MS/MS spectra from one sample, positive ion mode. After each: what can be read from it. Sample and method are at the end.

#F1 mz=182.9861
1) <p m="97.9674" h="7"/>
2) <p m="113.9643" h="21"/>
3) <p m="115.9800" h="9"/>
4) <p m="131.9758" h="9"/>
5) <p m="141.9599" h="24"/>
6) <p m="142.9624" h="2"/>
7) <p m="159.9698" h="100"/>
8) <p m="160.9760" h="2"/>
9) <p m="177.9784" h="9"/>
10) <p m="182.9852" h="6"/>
Likely inorganic or metal-containing ion. Elutes at 80 s.

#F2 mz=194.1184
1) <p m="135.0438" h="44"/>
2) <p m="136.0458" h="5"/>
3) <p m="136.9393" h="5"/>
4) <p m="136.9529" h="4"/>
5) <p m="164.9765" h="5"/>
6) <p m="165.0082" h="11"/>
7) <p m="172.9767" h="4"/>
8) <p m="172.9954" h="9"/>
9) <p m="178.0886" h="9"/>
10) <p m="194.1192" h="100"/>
Ion formula probably C11H16NO2+. Elutes at 82 s.

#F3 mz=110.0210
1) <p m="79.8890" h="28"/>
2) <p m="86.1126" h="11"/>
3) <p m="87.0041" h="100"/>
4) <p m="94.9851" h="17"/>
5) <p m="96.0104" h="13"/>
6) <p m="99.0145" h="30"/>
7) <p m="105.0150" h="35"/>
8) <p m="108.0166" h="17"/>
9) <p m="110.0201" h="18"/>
Probably not a sample metabolite as such: magnesium adduct ion, MgC2H4N3O+. A better scan would help confirm this. Elutes at 82 s.

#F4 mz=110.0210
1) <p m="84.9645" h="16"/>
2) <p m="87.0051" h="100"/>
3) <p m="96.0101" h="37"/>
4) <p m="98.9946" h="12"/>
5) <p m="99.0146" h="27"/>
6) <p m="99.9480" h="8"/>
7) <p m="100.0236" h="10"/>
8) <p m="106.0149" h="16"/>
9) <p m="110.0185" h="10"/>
Probably not a sample metabolite as such: magnesium adduct ion, MgC2H4N3O+. A better scan would help confirm this. Elutes at 83 s.

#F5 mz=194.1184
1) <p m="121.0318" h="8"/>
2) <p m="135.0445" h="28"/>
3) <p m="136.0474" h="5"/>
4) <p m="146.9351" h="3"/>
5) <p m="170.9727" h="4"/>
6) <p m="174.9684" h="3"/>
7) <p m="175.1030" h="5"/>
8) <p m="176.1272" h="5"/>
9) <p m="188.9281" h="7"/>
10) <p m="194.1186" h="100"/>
Composition C11H16NO2+; not identified further. Elutes at 84 s.

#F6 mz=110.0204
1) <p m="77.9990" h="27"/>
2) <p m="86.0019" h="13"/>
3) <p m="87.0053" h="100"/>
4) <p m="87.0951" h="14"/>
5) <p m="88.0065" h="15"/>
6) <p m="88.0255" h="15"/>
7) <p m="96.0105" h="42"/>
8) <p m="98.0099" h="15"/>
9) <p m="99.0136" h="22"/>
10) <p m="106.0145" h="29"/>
Probably not a sample metabolite as such: magnesium adduct ion, MgC2H4N3O+. A better scan would help confirm this. Elutes at 85 s.

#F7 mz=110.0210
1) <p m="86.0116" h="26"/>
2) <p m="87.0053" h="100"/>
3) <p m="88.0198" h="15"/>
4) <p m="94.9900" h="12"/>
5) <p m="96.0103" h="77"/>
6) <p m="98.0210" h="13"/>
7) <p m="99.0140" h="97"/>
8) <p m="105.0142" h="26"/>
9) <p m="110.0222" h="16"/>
Probably not a sample metabolite as such: magnesium adduct ion, MgC2H4N3O+. A better scan would help confirm this. Elutes at 86 s.

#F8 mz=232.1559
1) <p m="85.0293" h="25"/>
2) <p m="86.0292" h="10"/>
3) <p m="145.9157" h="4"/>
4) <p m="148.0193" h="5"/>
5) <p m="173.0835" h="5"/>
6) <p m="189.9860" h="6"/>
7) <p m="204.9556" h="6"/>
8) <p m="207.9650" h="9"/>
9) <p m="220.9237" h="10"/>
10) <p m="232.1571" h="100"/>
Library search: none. Formula: undetermined. Precursor loses C3H9N to 173.0835. Elutes at 88 s.

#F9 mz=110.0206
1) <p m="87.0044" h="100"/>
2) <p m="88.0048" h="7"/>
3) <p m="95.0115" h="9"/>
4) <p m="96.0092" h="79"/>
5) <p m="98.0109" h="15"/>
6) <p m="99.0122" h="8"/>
Probably not a sample metabolite as such: magnesium adduct ion, MgC2H4N3O+. A better scan would help confirm this. Elutes at 88 s.

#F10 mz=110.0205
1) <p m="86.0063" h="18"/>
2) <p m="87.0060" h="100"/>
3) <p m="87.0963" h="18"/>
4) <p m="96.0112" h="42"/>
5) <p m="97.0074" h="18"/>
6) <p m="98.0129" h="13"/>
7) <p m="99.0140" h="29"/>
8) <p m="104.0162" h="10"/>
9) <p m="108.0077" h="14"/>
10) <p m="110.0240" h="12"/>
Probably not a sample metabolite as such: magnesium adduct ion, MgC2H4N3O+. A better scan would help confirm this. Elutes at 91 s.

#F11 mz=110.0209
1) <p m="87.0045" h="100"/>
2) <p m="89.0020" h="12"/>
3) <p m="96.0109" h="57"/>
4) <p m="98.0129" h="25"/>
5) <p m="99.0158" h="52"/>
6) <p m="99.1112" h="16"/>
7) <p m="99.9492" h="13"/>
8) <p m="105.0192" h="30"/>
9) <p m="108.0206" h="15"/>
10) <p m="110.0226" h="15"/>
Probably not a sample metabolite as such: magnesium adduct ion, MgC2H4N3O+. A better scan would help confirm this. Elutes at 94 s.

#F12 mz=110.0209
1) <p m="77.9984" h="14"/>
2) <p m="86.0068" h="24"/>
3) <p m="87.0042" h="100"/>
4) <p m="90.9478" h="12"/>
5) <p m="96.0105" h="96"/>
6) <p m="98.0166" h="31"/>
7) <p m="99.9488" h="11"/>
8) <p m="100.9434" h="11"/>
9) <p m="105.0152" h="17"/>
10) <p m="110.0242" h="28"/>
Probably not a sample metabolite as such: magnesium adduct ion, MgC2H4N3O+. A better scan would help confirm this. Elutes at 95 s.

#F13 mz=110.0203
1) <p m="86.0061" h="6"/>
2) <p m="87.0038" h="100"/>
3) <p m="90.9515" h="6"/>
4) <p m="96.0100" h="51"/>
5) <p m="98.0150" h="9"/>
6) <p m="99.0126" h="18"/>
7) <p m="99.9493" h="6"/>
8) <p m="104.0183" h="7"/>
Probably not a sample metabolite as such: magnesium adduct ion, MgC2H7O2Na+. A better scan would help confirm this. Elutes at 96 s.

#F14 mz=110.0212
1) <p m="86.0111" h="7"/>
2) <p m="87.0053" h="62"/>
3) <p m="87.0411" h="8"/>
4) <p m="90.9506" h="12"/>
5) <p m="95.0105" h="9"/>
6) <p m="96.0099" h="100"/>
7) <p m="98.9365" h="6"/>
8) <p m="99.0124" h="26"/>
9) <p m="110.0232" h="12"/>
Probably not a sample metabolite as such: magnesium adduct ion, MgC2H4N3O+. A better scan would help confirm this. Elutes at 97 s.

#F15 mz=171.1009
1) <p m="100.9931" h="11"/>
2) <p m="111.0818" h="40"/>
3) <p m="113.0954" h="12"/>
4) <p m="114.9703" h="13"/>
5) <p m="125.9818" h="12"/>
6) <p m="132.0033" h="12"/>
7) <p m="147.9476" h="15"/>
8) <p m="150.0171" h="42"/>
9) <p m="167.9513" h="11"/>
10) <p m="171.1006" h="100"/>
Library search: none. Formula: undetermined. Elutes at 104 s.

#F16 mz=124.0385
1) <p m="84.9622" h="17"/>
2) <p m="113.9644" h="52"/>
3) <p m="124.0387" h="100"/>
Ion formula probably C6H6NO2+. A better scan would help confirm this. Elutes at 109 s.

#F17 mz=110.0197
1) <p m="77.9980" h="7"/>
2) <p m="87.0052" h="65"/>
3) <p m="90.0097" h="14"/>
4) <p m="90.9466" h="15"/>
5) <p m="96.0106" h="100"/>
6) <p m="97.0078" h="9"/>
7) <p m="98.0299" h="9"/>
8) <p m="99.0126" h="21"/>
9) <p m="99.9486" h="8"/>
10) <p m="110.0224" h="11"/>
Probably not a sample metabolite as such: magnesium adduct ion, MgC2H7O2Na+. Elutes at 109 s.

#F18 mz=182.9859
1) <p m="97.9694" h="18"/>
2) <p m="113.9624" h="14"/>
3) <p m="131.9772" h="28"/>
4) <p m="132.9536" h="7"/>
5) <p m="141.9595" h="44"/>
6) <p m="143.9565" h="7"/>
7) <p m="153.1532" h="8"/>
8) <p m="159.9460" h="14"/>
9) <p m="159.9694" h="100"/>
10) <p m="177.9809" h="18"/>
Likely inorganic or metal-containing ion. Elutes at 110 s.

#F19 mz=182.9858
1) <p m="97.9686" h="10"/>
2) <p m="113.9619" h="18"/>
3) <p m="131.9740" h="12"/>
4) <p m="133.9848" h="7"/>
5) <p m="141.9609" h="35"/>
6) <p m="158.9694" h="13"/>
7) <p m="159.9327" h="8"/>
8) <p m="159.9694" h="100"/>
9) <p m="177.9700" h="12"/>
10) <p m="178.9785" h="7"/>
Likely inorganic or metal-containing ion. Elutes at 111 s.

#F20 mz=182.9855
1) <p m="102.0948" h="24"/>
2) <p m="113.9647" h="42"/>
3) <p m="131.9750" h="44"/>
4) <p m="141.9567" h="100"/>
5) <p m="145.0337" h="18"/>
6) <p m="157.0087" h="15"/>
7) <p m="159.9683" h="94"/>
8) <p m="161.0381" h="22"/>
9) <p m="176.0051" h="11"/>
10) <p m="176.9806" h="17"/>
Likely inorganic or metal-containing ion. Elutes at 118 s.

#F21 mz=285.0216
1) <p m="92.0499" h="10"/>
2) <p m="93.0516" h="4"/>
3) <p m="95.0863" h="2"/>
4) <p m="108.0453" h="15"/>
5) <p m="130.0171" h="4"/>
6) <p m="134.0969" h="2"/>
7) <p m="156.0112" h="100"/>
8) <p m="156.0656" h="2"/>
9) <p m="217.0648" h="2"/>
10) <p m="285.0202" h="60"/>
[M+H]+ of C10H9ClN4O2S, probably Sulfachloropyridazine, Nc1ccc(S(=O)(=O)Nc2ccc(Cl)nn2)cc1. Class: Benzene and substituted derivatives. Elutes at 120 s.
Annotated peaks: 92.0499 = C6H6N+ | 108.0453 = C6H6NO+ | 130.0171 = C4H5ClN3+ | 156.0112 = C6H6NO2S+ | 285.0202 = C10H10ClN4O2S+ (precursor)
Possible structures for C10H9ClN4O2S [M+H]+ (probability): Sulfachloropyridazine, Nc1ccc(S(=O)(=O)Nc2ccc(Cl)nn2)cc1: 77% | Sulfaclozine, Nc1ccc(S(=O)(=O)Nc2cncc(Cl)n2)cc1: 11% | not listed: 12%

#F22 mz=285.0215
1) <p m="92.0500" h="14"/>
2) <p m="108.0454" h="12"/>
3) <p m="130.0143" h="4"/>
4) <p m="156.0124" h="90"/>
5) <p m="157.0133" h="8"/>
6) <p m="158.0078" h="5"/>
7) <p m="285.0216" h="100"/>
Tentatively Sulfachloropyridazine, Nc1ccc(S(=O)(=O)Nc2ccc(Cl)nn2)cc1 (C10H9ClN4O2S, [M+H]+). Class: Benzene and substituted derivatives. Elutes at 122 s.
Annotated peaks: 92.0500 = C6H6N+ | 108.0454 = C6H6NO+ | 156.0124 = C6H6NO2S+ | 285.0216 = C10H10ClN4O2S+ (precursor)
Possible structures for C10H9ClN4O2S [M+H]+ (probability): Sulfachloropyridazine, Nc1ccc(S(=O)(=O)Nc2ccc(Cl)nn2)cc1: 61% | Sulfaclozine, Nc1ccc(S(=O)(=O)Nc2cncc(Cl)n2)cc1: 4% | not listed: 35%

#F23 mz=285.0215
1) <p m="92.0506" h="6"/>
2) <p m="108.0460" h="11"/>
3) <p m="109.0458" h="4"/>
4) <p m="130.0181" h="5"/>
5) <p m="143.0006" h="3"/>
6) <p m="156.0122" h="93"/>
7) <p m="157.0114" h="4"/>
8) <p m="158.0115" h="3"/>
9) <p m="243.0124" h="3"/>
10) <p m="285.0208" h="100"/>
Tentatively Sulfachloropyridazine, Nc1ccc(S(=O)(=O)Nc2ccc(Cl)nn2)cc1 (C10H9ClN4O2S, [M+H]+). Class: Benzene and substituted derivatives. Elutes at 123 s.
Annotated peaks: 92.0506 = C6H6N+ | 156.0122 = C6H6NO2S+ | 285.0208 = C10H10ClN4O2S+ (precursor)
Possible structures for C10H9ClN4O2S [M+H]+ (probability): Sulfachloropyridazine, Nc1ccc(S(=O)(=O)Nc2ccc(Cl)nn2)cc1: 59% | Sulfaclozine, Nc1ccc(S(=O)(=O)Nc2cncc(Cl)n2)cc1: 4% | not listed: 37%

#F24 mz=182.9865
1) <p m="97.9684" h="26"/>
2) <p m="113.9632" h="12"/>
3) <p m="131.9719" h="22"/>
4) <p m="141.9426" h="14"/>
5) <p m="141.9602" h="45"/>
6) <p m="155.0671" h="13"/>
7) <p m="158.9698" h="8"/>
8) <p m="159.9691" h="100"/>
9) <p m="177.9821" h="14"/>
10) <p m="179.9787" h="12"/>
Likely inorganic or metal-containing ion. Elutes at 123 s.

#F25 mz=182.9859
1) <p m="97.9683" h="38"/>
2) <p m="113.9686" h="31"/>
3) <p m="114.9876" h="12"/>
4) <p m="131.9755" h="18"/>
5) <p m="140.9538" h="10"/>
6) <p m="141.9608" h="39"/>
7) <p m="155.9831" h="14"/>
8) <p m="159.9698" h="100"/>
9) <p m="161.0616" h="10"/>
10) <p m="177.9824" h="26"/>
Likely inorganic or metal-containing ion. Elutes at 124 s.

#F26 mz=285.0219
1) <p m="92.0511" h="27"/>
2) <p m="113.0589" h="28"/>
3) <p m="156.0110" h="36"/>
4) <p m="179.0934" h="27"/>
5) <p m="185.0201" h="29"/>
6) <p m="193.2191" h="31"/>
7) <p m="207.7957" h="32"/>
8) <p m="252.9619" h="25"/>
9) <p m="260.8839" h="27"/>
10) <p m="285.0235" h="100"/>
[M+H]+ of C10H9ClN4O2S; a weak lead is Sulfachloropyridazine, Nc1ccc(S(=O)(=O)Nc2ccc(Cl)nn2)cc1 or something close to it. Elutes at 125 s.

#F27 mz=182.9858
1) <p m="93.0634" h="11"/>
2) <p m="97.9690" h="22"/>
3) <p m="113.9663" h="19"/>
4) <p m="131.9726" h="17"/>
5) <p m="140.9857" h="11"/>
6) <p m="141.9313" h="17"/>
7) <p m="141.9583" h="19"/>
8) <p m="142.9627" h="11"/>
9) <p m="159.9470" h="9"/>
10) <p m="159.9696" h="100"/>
Likely inorganic or metal-containing ion. Elutes at 127 s.

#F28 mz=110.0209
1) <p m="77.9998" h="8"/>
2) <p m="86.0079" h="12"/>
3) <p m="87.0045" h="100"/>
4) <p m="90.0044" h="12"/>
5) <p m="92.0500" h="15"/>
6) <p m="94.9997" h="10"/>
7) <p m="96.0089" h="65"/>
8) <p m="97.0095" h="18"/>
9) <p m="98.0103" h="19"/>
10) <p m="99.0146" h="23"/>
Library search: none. Formula: undetermined. Elutes at 128 s.

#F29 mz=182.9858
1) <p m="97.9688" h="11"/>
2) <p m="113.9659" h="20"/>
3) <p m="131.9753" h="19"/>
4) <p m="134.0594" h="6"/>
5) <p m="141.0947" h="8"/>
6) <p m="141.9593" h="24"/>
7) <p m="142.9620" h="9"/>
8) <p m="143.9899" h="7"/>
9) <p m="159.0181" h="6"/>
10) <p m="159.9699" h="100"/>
Likely inorganic or metal-containing ion. Elutes at 128 s.

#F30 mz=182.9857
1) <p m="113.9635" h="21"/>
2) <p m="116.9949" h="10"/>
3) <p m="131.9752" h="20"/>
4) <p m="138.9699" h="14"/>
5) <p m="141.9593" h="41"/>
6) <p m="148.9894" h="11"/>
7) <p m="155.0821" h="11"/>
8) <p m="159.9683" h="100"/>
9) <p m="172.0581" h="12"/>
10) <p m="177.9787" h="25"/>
Likely inorganic or metal-containing ion. Elutes at 132 s.

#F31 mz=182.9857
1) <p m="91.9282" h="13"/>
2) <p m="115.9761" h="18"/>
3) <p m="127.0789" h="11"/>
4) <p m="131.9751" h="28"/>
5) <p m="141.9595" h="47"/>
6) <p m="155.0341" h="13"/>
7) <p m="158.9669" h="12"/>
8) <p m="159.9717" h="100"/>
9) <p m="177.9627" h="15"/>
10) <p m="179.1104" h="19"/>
Likely inorganic or metal-containing ion. A better scan would help confirm this. Elutes at 136 s.

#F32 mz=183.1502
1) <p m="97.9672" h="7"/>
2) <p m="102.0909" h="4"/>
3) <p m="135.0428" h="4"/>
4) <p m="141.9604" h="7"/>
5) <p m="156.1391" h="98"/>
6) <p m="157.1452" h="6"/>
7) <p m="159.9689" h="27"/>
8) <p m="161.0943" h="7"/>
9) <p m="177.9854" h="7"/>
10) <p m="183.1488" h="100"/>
C10H19N2O+; most likely C10H18N2O as [M+H]+. No structure assigned. Elutes at 138 s.
Annotated peaks: 156.1391 = C9H18NO+ | 183.1488 = C10H19N2O+ (precursor)

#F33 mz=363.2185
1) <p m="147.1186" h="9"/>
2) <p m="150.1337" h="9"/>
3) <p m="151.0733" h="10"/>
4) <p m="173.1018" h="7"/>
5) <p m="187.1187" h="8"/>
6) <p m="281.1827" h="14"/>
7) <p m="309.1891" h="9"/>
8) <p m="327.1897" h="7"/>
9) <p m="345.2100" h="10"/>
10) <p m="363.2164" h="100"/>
Ion formula probably C21H31O5+. Elutes at 150 s.

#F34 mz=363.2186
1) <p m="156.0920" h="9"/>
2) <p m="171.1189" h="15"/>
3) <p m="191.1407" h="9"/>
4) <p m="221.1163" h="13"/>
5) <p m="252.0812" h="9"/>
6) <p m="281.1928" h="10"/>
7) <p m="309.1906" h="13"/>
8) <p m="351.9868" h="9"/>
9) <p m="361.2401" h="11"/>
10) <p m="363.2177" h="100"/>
Composition C21H31O5+; not identified further. A better scan would help confirm this. Elutes at 152 s.

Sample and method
Organism or sample type: Mus musculus
Instrument: Bruker impact HD (Q-TOF)
Sample metadata: material: serum; time: embryonic day 17.5
Data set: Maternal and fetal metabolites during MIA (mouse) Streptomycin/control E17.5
